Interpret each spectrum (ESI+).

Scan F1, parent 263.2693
132.1384 (100) = C7H18NO+
Call: Ion formula probably C14H35N2O2+. (p = 0.74). Observed at 25.1 min.

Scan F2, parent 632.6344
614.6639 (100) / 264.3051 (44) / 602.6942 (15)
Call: Ion formula C42H82NO2+; adduct and structure open. This scan alone may not settle the call. Some main peaks are unassigned, so the spectrum may be mixed. Observed at 25.2 min.

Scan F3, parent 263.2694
132.1383 (100) = C7H18NO+
Call: Ion formula probably C14H35N2O2+. (p = 0.74). Observed at 25.2 min.

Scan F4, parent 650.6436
650.6475 (100) = precursor / 632.6349 (47) = C42H82NO2+ (loss of H2O) / 300.2896 (27) = C18H38NO2+ / 282.2794 (25) = C18H36NO+ / 264.2688 (12) = C18H34N+ / 368.3895 (7) = C24H50NO+ / 328.3213 (6) = C20H42NO2+ / 284.2949 (6) = C18H38NO+ / 95.0847 (5) = C7H11+ / 266.2859 (4) / 109.1015 (3) = C8H13+ / 614.6221 (3) = C42H80NO+ (loss of 2 H2O) / 121.1017 (3) = C9H13+ / 384.3852 (3) = C24H50NO2+ / 310.3106 (3) = C20H40NO+ / 184.0737 (3) / 135.1175 (3) = C10H15+ / 123.1164 (3) = C9H15+ / 538.2857 (2) / 265.2598 (2) / 351.3906 (2) / 181.0868 (2) / 594.5845 (2) / 107.0853 (2) = C8H11+ / 188.2065 (2)
Call: Tentatively the lipid Cer 42:1;O2 (C42H83NO3, [M+H]+). (p = 0.51). Observed at 25.3 min.

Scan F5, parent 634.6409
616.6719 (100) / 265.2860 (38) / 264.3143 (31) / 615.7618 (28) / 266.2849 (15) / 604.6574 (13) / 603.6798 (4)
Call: Ion formula probably C42H82NO2+. The selected precursor is its M+2 isotope peak. Observed at 25.4 min.

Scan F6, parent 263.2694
132.1384 (100) = C7H18NO+
Call: Ion formula probably C14H35N2O2+. (p = 0.74). Observed at 25.5 min.

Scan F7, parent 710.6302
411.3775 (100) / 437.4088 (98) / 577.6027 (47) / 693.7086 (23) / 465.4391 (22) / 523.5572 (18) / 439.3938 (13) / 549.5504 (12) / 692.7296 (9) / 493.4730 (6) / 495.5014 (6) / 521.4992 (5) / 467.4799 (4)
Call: Ion formula probably C43H84NO6+. This scan alone may not settle the call. Observed at 25.5 min.

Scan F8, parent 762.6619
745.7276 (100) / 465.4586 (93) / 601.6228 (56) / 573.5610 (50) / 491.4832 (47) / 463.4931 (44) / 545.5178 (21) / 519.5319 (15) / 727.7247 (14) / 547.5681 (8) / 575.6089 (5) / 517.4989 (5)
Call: Ion formula probably C47H88NO6+. This scan alone may not settle the call. Observed at 25.5 min.

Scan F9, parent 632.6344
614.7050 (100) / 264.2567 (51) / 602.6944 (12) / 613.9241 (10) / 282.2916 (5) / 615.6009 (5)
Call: Likely inorganic or metal-containing ion. (p = 0.80). Observed at 25.6 min.

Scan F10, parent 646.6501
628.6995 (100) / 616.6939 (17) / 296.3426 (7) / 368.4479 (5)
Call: Ion formula C43H84NO2+; adduct and structure open. This scan alone may not settle the call. Some main peaks are unassigned, so the spectrum may be mixed. Observed at 25.6 min.

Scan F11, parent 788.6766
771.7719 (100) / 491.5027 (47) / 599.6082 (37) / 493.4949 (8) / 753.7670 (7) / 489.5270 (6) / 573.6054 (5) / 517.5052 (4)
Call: Ion formula probably C49H90NO6+. This scan alone may not settle the call. Some main peaks are unassigned, so the spectrum may be mixed. Observed at 25.6 min.

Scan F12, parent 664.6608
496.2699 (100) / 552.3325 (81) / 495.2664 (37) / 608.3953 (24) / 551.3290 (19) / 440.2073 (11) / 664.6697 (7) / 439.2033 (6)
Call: Ion formula probably C43H86NO3+. Some main peaks are unassigned, so the spectrum may be mixed. Observed at 25.6 min.

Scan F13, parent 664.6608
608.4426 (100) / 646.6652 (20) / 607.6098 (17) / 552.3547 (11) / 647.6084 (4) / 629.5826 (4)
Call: Ion formula probably C43H86NO3+. This scan alone may not settle the call. Some main peaks are unassigned, so the spectrum may be mixed. Observed at 25.6 min.

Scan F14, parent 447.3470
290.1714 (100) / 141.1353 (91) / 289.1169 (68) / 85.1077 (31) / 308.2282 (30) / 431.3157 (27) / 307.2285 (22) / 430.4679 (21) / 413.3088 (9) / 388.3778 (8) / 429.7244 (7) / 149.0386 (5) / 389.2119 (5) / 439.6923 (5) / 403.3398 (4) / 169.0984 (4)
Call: Ion formula probably C28H47O4+. Some main peaks are unassigned, so the spectrum may be mixed. Observed at 25.7 min.

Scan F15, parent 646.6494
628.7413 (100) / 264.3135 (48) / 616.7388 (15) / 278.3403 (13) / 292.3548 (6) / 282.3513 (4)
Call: Likely inorganic or metal-containing ion. This scan alone may not settle the call. (p = 0.78). Observed at 25.7 min.

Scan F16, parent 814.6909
797.6887 (100) = C51H91NO5+• / 597.5167 (26) / 517.4556 (24) / 519.4603 (22) = C30H63O6+ / 599.5343 (11) / 779.6821 (9) / 571.4876 (4) / 543.4579 (4)
Call: Ion formula probably C51H92NO6+. (p = 0.76). Observed at 25.7 min.

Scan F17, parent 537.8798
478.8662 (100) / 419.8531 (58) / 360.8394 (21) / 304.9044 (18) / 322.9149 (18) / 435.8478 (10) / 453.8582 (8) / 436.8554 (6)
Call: Likely inorganic or metal-containing ion. (p = 0.80). Observed at 25.7 min.

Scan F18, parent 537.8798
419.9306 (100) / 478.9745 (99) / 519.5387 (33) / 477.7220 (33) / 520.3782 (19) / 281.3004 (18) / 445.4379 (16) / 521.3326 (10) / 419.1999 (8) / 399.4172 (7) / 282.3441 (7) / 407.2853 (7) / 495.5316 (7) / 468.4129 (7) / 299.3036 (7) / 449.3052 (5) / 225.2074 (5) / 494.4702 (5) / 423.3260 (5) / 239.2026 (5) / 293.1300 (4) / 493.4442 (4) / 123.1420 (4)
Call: Likely inorganic or metal-containing ion. This scan alone may not settle the call. (p = 0.78). Observed at 25.8 min.

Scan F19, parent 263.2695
132.1384 (100) = C7H18NO+
Call: Ion formula probably C14H35N2O2+. (p = 0.74). Observed at 25.8 min.

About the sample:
Organism: Homo sapiens
Mass spectrometer: LTQ Velos ETD
Sample: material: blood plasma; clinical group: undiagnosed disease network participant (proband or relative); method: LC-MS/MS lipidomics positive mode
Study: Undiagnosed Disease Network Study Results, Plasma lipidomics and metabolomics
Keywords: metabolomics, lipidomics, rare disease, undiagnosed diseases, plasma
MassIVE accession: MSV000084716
